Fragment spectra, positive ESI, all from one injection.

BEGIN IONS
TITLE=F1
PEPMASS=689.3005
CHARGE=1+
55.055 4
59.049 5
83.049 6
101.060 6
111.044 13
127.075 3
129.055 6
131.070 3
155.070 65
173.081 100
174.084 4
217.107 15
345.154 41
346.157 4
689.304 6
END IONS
Best ion formula, uncertain: C32H49O16+. (p = 0.68). tR 352 s.
Peaks:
55.055 C4H7+
59.049 C3H7O+
83.049 C5H7O+
101.060 C5H9O2+
111.044 C6H7O2+
129.055 C6H9O3+
155.070 C8H11O3+
173.081 C8H13O4+
217.107 C10H17O5+
345.154 C16H25O8+
689.304 C32H49O16+ precursor
Candidates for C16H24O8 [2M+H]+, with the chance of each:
0.30 1,4,11,14-tetraoxacycloicosane-5,10,15,20-tetrone, O=C1CCCCC(=O)OCCOC(=O)CCCCC(=O)OCCO1
0.70 something else

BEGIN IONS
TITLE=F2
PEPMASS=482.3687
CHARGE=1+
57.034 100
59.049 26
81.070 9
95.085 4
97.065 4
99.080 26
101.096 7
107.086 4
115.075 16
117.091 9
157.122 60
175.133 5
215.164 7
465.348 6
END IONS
C24H52NO8+; most likely C24H48O8 as [M+NH4]+. No structure assigned. (p = 0.87). tR 353 s.
Peaks:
57.034 C3H5O+
59.049 C3H7O+
81.070 C6H9+
97.065 C6H9O+
99.080 C6H11O+
101.096 C6H13O+
115.075 C6H11O2+
117.091 C6H13O2+
157.122 C9H17O2+
175.133 C9H19O3+
215.164 C12H23O3+
Candidates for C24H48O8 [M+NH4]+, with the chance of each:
0.10 C=CCOCC(C)OCC(C)OCC(C)OCC(C)OCC(C)OCC(C)OCC(C)O (in silico)
0.08 1,5,9,13,17,21,25,29-octaoxacyclodotriacontane, C1COCCCOCCCOCCCOCCCOCCCOCCCOCCCOC1
0.82 something else

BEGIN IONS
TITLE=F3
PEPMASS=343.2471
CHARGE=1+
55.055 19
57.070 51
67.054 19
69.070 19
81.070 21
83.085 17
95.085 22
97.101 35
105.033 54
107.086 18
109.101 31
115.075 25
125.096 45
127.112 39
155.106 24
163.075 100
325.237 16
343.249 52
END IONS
Best ion formula, uncertain: C19H35O5+. tR 355 s.
Peaks:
55.055 C4H7+
57.070 C4H9+
67.054 C5H7+
69.070 C5H9+
81.070 C6H9+
83.085 C6H11+
95.085 C7H11+
97.101 C7H13+
105.033 C7H5O+
107.086 C8H11+
109.101 C8H13+
115.075 C6H11O2+
125.096 C8H13O+
127.112 C8H15O+
155.106 C9H15O2+
163.075 C10H11O2+
325.237 C19H33O4+ (loss of H2O)
343.249 C19H35O5+ precursor

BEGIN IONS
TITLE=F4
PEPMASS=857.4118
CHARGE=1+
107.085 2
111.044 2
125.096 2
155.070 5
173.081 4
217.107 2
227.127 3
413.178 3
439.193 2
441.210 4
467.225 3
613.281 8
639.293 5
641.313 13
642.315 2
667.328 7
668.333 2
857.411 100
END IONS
Low-mass fragments fit 173.081 C8H13O4+, 155.070 C8H11O3+, 125.096 C8H13O+, 111.044 C6H7O2+, 107.085 C8H11+. tR 355 s.

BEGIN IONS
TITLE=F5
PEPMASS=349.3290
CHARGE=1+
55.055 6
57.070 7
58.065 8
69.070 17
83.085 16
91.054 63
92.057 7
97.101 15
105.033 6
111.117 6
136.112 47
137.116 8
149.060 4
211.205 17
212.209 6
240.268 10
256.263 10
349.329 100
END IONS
Best ion formula, uncertain: C23H42NO+. The selected precursor is its M+1 isotope peak. (p = 0.73). tR 358 s.

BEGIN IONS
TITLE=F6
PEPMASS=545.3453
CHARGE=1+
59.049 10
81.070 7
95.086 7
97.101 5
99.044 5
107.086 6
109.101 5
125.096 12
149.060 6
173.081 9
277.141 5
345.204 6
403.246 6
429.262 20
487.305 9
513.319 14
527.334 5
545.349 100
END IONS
Ranked ion formulas (unconfirmed): C30H50NaO7+ 0.36. Neutral losses: H2O to 527.334, CH4O to 513.319. Low-mass fragments fit 173.081 C8H13O4+, 125.096 C8H13O+, 109.101 C8H13+, 107.086 C8H11+, 99.044 C5H7O2+, 97.101 C7H13+, 95.086 C7H11+, 81.070 C6H9+, 59.049 C3H7O+. tR 361 s.

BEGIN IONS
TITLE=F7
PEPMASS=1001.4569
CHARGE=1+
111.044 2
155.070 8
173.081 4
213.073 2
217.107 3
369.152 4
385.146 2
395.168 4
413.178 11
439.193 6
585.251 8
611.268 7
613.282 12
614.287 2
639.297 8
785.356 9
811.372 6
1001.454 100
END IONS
Low-mass fragments fit 173.081 C8H13O4+, 155.070 C8H11O3+, 111.044 C6H7O2+. tR 363 s.

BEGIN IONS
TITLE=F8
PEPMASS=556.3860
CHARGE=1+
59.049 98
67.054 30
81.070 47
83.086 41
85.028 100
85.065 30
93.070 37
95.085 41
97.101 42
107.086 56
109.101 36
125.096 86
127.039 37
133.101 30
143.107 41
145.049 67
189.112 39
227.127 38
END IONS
C30H54NO8+; most likely C30H50O8 as [M+NH4]+. No structure assigned. Another ion of the same compound would help confirm this. (p = 0.78). tR 364 s.
Peaks:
59.049 C3H7O+
67.054 C5H7+
81.070 C6H9+
83.086 C6H11+
85.028 C4H5O2+
85.065 C5H9O+
93.070 C7H9+
95.085 C7H11+
97.101 C7H13+
107.086 C8H11+
109.101 C8H13+
125.096 C8H13O+
127.039 C6H7O3+
133.101 C10H13+
143.107 C8H15O2+
145.049 C6H9O4+
189.112 C9H17O4+
227.127 C12H19O4+

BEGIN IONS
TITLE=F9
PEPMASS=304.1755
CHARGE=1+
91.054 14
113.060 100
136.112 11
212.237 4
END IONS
Tentatively C=C(C)C(=O)OCCOCCOCCOC(=O)C(=C)C or a related isomer (C14H22O6, [M+NH4]+). Class: Carboxylic acids and derivatives. (p = 0.52). tR 365 s.
Peaks:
91.054 C7H7+
113.060 C6H9O2+
Candidates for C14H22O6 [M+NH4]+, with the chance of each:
0.47 C=C(C)C(=O)OCCOCCOCCOC(=O)C(=C)C
0.53 something else

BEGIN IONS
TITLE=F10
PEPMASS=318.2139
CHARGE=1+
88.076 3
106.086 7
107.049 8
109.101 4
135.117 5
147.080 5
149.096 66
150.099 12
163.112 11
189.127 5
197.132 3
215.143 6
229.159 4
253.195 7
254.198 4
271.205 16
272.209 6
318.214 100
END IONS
Low-mass fragments fit 163.112 C11H15O+, 149.096 C10H13O+, 135.117 C10H15+, 109.101 C8H13+, 107.049 C7H7O+, 106.086 C4H12NO2+, 88.076 C4H10NO+. tR 366 s.

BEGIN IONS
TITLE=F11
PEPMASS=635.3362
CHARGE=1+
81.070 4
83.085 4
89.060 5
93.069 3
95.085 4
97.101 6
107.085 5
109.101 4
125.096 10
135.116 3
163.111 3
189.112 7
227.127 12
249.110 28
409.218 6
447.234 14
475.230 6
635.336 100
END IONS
Low-mass fragments fit 125.096 C8H13O+, 109.101 C8H13+, 107.085 C8H11+, 97.101 C7H13+, 95.085 C7H11+, 93.069 C7H9+, 89.060 C4H9O2+, 83.085 C6H11+, 81.070 C6H9+. Possible markers: 89.060 (polyethylene glycol unit). tR 366 s.

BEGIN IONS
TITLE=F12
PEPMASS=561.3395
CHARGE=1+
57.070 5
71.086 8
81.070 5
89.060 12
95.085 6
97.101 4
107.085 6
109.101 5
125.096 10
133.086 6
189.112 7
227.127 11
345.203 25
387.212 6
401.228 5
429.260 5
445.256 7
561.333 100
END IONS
Low-mass fragments fit 133.086 C6H13O3+, 125.096 C8H13O+, 109.101 C8H13+, 107.085 C8H11+, 97.101 C7H13+, 95.085 C7H11+, 89.060 C4H9O2+, 81.070 C6H9+, 71.086 C5H11+, 57.070 C4H9+. Possible markers: 133.086 (polyethylene glycol unit), 89.060 (polyethylene glycol unit). tR 367 s.

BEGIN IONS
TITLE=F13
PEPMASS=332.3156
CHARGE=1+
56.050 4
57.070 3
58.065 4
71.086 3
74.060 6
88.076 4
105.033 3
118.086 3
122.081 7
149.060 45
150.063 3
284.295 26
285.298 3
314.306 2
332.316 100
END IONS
Best ion formula, uncertain: C19H42NO3+. tR 373 s.

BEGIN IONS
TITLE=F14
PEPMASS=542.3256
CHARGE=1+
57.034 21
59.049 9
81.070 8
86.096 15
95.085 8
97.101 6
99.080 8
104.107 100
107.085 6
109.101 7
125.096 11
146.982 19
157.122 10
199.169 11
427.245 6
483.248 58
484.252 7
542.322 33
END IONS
Tentatively the lipid LPC 20:5 (C28H48NO7P, [M+H]+). A better scan would help confirm this. (p = 0.59). tR 375 s.
Peaks:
57.034 C3H5O+
59.049 C3H7O+
81.070 C6H9+
86.096 C5H12N+
95.085 C7H11+
97.101 C7H13+
99.080 C6H11O+
104.107 C5H14NO+
107.085 C8H11+
109.101 C8H13+
125.096 C8H13O+
157.122 C9H17O2+
199.169 C12H23O2+
542.322 C28H49NO7P+ precursor

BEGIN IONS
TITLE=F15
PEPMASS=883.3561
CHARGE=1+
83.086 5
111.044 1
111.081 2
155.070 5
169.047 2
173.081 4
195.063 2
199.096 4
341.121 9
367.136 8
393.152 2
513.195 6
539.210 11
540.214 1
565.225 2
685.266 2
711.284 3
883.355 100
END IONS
C40H60NaO20+; most likely C40H60O20 as [M+Na]+. No structure assigned. (p = 0.77). tR 376 s.
Peaks:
83.086 C6H11+
111.044 C6H7O2+
111.081 C7H11O+
155.070 C8H11O3+
169.047 C6H10NaO4+
173.081 C8H13O4+
195.063 C8H12NaO4+
199.096 C10H15O4+
341.121 C14H22NaO8+
367.136 C16H24NaO8+
393.152 C18H26NaO8+
565.225 C26H38NaO12+
685.266 C30H46NaO16+
883.355 C40H60NaO20+ precursor
Candidates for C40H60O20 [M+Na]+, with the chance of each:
0.12 O=C1CCCCC(=O)OCCOC(=O)CCCCC(=O)OCCOC(=O)CCCCC(=O)OCCOC(=O)CCCCC(=O)OCCOC(=O)CCCCC(=O)OCCO1 (in silico)
0.88 something else

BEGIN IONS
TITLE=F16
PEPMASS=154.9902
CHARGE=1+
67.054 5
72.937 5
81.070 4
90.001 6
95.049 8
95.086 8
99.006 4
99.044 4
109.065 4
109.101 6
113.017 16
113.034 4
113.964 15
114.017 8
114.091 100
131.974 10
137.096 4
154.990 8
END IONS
No annotation. tR 376 s.

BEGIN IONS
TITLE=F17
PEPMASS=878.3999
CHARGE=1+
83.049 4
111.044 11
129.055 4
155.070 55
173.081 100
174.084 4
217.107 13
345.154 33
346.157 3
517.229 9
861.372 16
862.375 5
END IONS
Best ion formula, uncertain: C40H64NO20+. (p = 0.68). tR 377 s.
Peaks:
111.044 C6H7O2+
129.055 C6H9O3+
155.070 C8H11O3+
173.081 C8H13O4+
217.107 C10H17O5+
345.154 C16H25O8+
517.229 C24H37O12+
861.372 C40H61O20+ (loss of NH3)

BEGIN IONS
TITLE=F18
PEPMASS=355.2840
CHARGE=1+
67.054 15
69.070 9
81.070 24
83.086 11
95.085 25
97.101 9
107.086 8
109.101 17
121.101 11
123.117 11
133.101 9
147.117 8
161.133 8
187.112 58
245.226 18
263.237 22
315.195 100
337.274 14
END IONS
Composition C21H39O4+; not identified further. (p = 1.00). tR 377 s.
Peaks:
67.054 C5H7+
69.070 C5H9+
81.070 C6H9+
83.086 C6H11+
95.085 C7H11+
97.101 C7H13+
107.086 C8H11+
109.101 C8H13+
121.101 C9H13+
123.117 C9H15+
133.101 C10H13+
147.117 C11H15+
161.133 C12H17+
187.112 C13H15O+
245.226 C18H29+
263.237 C18H31O+ (loss of C3H8O3)
337.274 C21H37O3+ (loss of H2O)

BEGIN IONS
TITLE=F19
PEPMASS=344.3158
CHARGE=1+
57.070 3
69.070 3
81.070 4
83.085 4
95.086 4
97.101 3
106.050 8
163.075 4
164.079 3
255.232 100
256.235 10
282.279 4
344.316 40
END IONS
C20H42NO3+; most likely C20H42NO3 as [M]+. No structure assigned. (p = 0.73). tR 377 s.
Peaks:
106.050 C3H8NO3+
255.232 C16H31O2+ (loss of C4H11NO)
344.316 C20H42NO3+ precursor
Candidates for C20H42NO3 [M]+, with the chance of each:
0.13 CCCCCCCCCCCCCC(=O)OCC[N+](C)(C)CCO (in silico)
0.87 something else

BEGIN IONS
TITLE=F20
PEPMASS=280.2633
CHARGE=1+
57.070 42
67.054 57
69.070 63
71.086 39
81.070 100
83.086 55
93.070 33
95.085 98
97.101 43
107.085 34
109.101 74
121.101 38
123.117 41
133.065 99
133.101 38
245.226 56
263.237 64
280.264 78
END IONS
Likely the lipid FA 18:2 amide (C18H33NO, [M+H]+). (p = 0.75). tR 378 s.
Peaks:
57.070 C4H9+
67.054 C5H7+
69.070 C5H9+
71.086 C5H11+
81.070 C6H9+
83.086 C6H11+
93.070 C7H9+
95.085 C7H11+
97.101 C7H13+
107.085 C8H11+
109.101 C8H13+
121.101 C9H13+
123.117 C9H15+
133.101 C10H13+
245.226 C18H29+ (loss of H2O + NH3)
263.237 C18H31O+ (loss of NH3)
280.264 C18H34NO+ precursor

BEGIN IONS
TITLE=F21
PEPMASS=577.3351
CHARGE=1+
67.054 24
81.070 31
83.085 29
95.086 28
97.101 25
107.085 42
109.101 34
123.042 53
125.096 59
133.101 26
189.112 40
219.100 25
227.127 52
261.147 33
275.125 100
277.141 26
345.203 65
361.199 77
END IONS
Ranked ion formulas (unconfirmed): C30H50NaO9+ 0.24. Low-mass fragments fit 133.101 C10H13+, 125.096 C8H13O+, 109.101 C8H13+, 107.085 C8H11+, 97.101 C7H13+, 95.086 C7H11+, 83.085 C6H11+, 81.070 C6H9+, 67.054 C5H7+. tR 381 s.

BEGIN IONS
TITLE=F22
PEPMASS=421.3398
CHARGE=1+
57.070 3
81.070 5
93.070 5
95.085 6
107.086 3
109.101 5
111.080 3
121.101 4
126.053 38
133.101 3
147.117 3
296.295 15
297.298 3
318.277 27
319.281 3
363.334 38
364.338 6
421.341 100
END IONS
Tentatively pendecamaine, CCCCCCCCCCCCCCCC(=O)NCCC[N+](C)(C)CC(=O)[O-] or a related isomer (C23H46N2O3, [M+Na]+). (p = 0.53). tR 383 s.
Peaks:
57.070 C4H9+
81.070 C6H9+
93.070 C7H9+
95.085 C7H11+
107.086 C8H11+
109.101 C8H13+
111.080 C7H11O+
121.101 C9H13+
126.053 C4H9NNaO2+
133.101 C10H13+
147.117 C11H15+
296.295 C19H38NO+
318.277 C19H37NNaO+
363.334 C21H44N2NaO+ (loss of C2H2O2)
421.341 C23H46N2NaO3+ precursor
Candidates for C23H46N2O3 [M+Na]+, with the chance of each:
0.53 pendecamaine, CCCCCCCCCCCCCCCC(=O)NCCC[N+](C)(C)CC(=O)[O-]
0.07 CCCCCCCCC(CCCCCC)C([O-])=NCCC[N+](C)(C)CC(=O)O
0.40 something else

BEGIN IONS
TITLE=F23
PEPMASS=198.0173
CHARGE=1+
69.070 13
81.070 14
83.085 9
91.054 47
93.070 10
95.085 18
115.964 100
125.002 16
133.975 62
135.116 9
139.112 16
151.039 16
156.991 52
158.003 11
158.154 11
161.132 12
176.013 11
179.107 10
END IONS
No annotation. tR 384 s.

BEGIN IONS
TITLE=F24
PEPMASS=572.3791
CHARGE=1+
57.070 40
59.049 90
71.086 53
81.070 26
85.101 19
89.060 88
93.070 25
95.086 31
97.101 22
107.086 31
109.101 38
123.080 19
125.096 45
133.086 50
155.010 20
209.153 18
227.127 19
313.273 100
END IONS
Best ion formula, uncertain: C30H54NO9+. This spectrum alone may not be enough to confirm it. (p = 0.69). tR 384 s.
Peaks:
57.070 C4H9+
59.049 C3H7O+
71.086 C5H11+
81.070 C6H9+
85.101 C6H13+
89.060 C4H9O2+
93.070 C7H9+
95.086 C7H11+
97.101 C7H13+
107.086 C8H11+
109.101 C8H13+
123.080 C8H11O+
125.096 C8H13O+
133.086 C6H13O3+
209.153 C13H21O2+
227.127 C12H19O4+
313.273 C19H37O3+

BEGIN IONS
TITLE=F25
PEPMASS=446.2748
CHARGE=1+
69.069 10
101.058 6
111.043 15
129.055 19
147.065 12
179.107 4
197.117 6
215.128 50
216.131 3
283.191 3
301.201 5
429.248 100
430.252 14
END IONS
Tentatively CC1(C)COC(=O)CCCCC(=O)OCC(C)(C)COC(=O)CCCCC(=O)OC1 (C22H36O8, [M+NH4]+). (p = 0.64). tR 387 s.
Peaks:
129.055 C6H9O3+
147.065 C6H11O4+
179.107 C11H15O2+
197.117 C11H17O3+
215.128 C11H19O4+
301.201 C16H29O5+
429.248 C22H37O8+ (loss of NH3)
Candidates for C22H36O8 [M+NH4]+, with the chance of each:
0.64 CC1(C)COC(=O)CCCCC(=O)OCC(C)(C)COC(=O)CCCCC(=O)OC1
0.36 something else

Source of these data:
Source given for the study: built environment
Instrument: Q Exactive
Method: C18 positive ESI Q Exactive Plus
Surface location: cafe counter
Material: plastic surface swab
Setting: office building
Extract: 50% ethanol
Data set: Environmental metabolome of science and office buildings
Tags: built environment
MassIVE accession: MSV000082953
